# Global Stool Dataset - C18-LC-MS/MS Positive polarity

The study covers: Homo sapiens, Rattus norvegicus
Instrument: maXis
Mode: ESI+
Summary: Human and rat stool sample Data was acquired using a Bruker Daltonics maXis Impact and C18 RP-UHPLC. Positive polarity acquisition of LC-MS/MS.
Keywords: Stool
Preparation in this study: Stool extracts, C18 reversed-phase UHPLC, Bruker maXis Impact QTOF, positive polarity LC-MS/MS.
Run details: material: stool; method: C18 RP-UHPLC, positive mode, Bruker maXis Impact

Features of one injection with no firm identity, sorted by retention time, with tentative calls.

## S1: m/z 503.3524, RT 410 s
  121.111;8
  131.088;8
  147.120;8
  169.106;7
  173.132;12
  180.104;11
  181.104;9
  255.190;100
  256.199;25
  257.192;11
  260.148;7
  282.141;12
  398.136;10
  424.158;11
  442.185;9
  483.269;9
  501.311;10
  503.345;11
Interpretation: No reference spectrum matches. Formula: undetermined. By mass alone: 173.132 C13H17+.

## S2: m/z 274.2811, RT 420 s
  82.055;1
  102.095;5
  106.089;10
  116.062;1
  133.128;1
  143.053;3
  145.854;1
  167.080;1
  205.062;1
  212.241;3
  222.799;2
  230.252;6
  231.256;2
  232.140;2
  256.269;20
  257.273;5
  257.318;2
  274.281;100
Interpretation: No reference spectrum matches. Formula: undetermined. Neutral losses: H2O to 256.269.

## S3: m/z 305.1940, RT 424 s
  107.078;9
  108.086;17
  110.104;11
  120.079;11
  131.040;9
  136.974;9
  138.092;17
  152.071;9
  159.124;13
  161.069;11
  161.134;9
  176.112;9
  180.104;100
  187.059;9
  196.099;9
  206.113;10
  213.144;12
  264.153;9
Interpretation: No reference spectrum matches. Formula: undetermined. By mass alone: 152.071 C8H10NO2+.
